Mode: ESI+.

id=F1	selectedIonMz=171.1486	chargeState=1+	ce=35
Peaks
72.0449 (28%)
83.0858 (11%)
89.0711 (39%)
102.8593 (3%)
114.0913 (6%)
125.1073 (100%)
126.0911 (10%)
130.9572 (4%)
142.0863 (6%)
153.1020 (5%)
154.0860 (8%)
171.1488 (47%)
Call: Ion C9H19N2O+, likely [M+H]+ of C9H18N2O; structure open. (p = 0.79) The spectrum may be mixed. It comes off at 1424 s.
Peak assignments: m/z 72.0449 C3H6NO+ (loss of C6H13N); m/z 83.0858 C6H11+ (loss of C3H8N2O); m/z 89.0711 C3H9N2O+ (loss of C6H10); m/z 114.0913 C6H12NO+ (loss of C3H7N); m/z 125.1073 C7H13N2+ (loss of C2H6O); m/z 126.0911 C7H12NO+ (loss of C2H7N); m/z 171.1488 precursor

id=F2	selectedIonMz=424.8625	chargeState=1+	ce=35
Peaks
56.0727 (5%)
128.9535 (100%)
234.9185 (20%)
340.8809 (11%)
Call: Likely inorganic or metal-containing ion. (p = 0.80). It comes off at 1452 s.

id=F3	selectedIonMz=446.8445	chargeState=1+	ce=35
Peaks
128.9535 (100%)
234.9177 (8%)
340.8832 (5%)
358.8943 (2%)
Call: Likely inorganic or metal-containing ion. (p = 0.80). It comes off at 1431 s.

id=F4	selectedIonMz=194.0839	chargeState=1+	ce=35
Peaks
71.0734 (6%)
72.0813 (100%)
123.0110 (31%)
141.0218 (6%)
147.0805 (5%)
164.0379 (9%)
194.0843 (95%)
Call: Tentative composition C7H16NO3S+. (p = 0.77). It comes off at 1441 s.
Peak assignments: m/z 72.0813 C4H10N+; m/z 123.0110 C3H7O3S+ (loss of C4H9N); m/z 164.0379 C5H10NO3S+ (loss of C2H6); m/z 194.0843 precursor

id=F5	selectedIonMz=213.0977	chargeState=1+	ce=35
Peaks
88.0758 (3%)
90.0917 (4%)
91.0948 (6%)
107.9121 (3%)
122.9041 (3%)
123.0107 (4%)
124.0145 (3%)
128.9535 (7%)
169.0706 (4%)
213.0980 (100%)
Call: Composition C7H18NO4S+; not identified further. The selected precursor is its M+1 isotope peak. It comes off at 1435 s.

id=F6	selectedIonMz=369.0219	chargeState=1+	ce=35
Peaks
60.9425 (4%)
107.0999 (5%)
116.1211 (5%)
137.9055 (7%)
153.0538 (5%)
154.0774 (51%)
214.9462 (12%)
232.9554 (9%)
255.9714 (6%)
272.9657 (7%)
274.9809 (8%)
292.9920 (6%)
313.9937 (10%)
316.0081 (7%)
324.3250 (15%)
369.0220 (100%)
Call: Formula candidates: C11H15ClN2O8P+, score 0.08. It comes off at 1431 s.

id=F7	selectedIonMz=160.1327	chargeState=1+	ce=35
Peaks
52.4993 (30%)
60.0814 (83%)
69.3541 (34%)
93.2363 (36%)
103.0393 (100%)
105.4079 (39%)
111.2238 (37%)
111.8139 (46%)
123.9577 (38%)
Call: Tentative composition C8H18NO2+. Much of the strong signal is not assigned to this ion. It comes off at 1427 s.

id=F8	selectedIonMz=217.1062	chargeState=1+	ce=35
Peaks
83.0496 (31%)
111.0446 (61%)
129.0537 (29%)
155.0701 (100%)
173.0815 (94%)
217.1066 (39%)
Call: Ion C10H17O5+, likely [M+H]+ of C10H16O5; structure open. (p = 0.81). It comes off at 1449 s.
Peak assignments: m/z 83.0496 C5H7O+; m/z 111.0446 C6H7O2+; m/z 129.0537 C6H9O3+ (loss of C4H8O2); m/z 155.0701 C8H11O3+ (loss of C2H6O2); m/z 173.0815 C8H13O4+ (loss of C2H4O); m/z 217.1066 precursor
Ranked candidates: Lactone G (AA-DEG), O=C1CCCCC(=O)OCCOCCO1 as [M+H]+ 30%; bis(2-hydroxyethyl) hexanedioate, O=C(CCCCC(=O)OCCO)OCCO as [M+H-H2O]+ 17%; not listed 53%

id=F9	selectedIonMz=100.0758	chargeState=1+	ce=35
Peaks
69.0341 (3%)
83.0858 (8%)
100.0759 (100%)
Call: Composition C5H10NO+; not identified further. This scan alone may not settle the call. It comes off at 1448 s.

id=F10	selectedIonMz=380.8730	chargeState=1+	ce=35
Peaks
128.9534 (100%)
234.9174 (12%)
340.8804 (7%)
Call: Likely inorganic or metal-containing ion. (p = 0.80). It comes off at 1424 s.

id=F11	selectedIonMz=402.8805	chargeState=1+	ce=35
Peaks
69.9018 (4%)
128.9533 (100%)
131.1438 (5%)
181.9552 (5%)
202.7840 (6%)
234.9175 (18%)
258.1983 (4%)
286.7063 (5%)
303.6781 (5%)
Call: Likely inorganic or metal-containing ion. (p = 0.65). It comes off at 1445 s.

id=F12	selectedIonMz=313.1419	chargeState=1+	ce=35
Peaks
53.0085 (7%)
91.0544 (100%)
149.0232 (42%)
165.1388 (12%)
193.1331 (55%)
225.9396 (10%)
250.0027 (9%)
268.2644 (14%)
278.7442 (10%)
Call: [M+H]+ of C19H20O4; a weak lead is Benzyl butyl phthalate, CCCCOC(=O)c1ccccc1C(=O)OCc1ccccc1 or something close to it. Class: Benzene and substituted derivatives. This scan alone may not settle the call. (p = 0.69). It comes off at 1442 s.
Peak assignments: m/z 91.0544 C7H7+; m/z 149.0232 C8H5O3+
Ranked candidates for C19H20O4 [M+H]+: Benzyl butyl phthalate, CCCCOC(=O)c1ccccc1C(=O)OCc1ccccc1 69%; 1-O-benzyl 2-O-(2-methylpropyl) benzene-1,2-dicarboxylate, CC(C)COC(=O)c1ccccc1C(=O)OCc1ccccc1 3%; not listed 28%

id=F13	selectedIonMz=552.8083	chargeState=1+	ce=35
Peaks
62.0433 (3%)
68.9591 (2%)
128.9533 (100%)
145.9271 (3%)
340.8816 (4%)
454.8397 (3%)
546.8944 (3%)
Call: Likely inorganic or metal-containing ion. (p = 0.65). It comes off at 1438 s.

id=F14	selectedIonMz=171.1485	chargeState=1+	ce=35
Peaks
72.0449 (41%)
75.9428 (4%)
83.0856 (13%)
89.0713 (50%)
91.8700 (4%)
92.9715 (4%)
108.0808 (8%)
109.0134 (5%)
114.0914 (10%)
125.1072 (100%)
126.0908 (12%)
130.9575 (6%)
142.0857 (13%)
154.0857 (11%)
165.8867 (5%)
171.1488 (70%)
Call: Ion C9H19N2O+, likely [M+H]+ of C9H18N2O; structure open. (p = 0.79) The spectrum may be mixed. It comes off at 1448 s.
Peak assignments: m/z 72.0449 C3H6NO+ (loss of C6H13N); m/z 83.0856 C6H11+ (loss of C3H8N2O); m/z 89.0713 C3H9N2O+ (loss of C6H10); m/z 108.0808 C7H10N+ (loss of C2H9NO); m/z 114.0914 C6H12NO+ (loss of C3H7N); m/z 125.1072 C7H13N2+ (loss of C2H6O); m/z 126.0908 C7H12NO+ (loss of C2H7N); m/z 171.1488 precursor

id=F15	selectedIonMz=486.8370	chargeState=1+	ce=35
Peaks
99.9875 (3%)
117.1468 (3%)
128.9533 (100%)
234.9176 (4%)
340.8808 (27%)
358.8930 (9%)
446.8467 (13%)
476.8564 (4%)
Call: Likely inorganic or metal-containing ion. (p = 0.80). It comes off at 1438 s.

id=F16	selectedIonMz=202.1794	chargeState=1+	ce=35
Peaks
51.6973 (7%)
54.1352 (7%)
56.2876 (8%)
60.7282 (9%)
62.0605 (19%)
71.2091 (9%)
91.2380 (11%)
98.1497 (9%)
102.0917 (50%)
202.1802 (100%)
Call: [M+H]+ of C11H23NO2; probably 4-Hydroxy-1-(2-hydroxyethyl)-2,2,6,6-tetramethylpiperidine, CC1(C)CC(O)CC(C)(C)N1CCO or a near isomer. (p = 0.74). It comes off at 1445 s.
Peak assignments: m/z 62.0605 C2H8NO+; m/z 102.0917 C5H12NO+; m/z 202.1802 precursor
Ranked candidates for C11H23NO2 [M+H]+: 4-Hydroxy-1-(2-hydroxyethyl)-2,2,6,6-tetramethylpiperidine, CC1(C)CC(O)CC(C)(C)N1CCO 35%; not listed 65%

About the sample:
Organism: Mus musculus
Acquired on: Thermo Q Exactive Orbitrap
Study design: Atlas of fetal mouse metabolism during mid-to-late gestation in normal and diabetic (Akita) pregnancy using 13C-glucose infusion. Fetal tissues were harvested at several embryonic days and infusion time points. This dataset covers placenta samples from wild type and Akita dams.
Preparation in this study: Tissue homogenized in cold 80% methanol, dried, reconstituted in 50% acetonitrile; HILIC (ZIC-pHILIC) on Vanquish UHPLC with Q Exactive, polarity switching, 13C-glucose tracing.
Genotype: wild type
Material: placenta
Method: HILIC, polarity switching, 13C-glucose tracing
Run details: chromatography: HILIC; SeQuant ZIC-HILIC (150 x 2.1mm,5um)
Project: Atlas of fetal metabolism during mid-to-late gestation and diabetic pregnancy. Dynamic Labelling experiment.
